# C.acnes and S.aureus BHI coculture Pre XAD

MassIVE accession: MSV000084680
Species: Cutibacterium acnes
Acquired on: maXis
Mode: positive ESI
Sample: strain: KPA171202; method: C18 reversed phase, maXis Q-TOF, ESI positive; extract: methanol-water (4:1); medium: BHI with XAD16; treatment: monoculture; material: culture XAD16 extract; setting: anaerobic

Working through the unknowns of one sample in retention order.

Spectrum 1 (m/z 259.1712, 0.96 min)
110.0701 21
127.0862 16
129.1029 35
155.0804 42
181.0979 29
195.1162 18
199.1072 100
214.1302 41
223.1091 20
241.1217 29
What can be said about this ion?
No annotation.

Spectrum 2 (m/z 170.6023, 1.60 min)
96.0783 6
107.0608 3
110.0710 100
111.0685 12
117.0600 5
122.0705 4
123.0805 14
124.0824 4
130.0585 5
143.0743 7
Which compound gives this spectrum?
Unassigned.

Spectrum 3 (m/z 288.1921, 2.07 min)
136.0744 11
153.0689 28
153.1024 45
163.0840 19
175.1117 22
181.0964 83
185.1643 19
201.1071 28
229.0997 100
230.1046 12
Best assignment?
Small ions: 153.1024 C8H13N2O+.

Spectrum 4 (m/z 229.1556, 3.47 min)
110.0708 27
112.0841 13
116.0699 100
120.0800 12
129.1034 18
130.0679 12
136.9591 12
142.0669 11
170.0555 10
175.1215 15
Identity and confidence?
Small ions: 116.0699 C5H10NO2+.

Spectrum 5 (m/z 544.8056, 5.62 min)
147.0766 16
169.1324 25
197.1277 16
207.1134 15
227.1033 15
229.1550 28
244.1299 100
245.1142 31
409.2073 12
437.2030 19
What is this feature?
Small ions: 147.0766 C5H11N2O3+.

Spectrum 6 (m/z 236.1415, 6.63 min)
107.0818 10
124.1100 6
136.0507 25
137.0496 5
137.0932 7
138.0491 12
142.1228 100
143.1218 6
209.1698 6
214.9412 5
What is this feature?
Small ions: 142.1228 C8H16NO+, 107.0818 C3H11N2O2+.

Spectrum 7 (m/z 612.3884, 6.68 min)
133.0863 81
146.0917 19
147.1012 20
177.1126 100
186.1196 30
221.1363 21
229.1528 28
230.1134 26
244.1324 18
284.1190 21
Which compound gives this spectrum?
Small ions: 147.1012 C7H15O3+, 146.0917 C5H12N3O2+.

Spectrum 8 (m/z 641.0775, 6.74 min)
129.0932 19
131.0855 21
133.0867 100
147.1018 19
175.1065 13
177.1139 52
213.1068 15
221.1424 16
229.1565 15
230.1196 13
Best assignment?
Small ions: 147.1018 C7H15O3+, 131.0855 C10H11+.

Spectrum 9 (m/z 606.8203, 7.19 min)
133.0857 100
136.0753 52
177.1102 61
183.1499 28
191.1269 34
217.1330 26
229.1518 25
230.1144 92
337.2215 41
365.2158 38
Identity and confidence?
Small ions: 136.0753 C8H10NO+, 133.0857 C6H13O3+. Commonly read as 136.0753 (tyrosine immonium), 133.0857 (polyethylene glycol unit), though other structures fit.
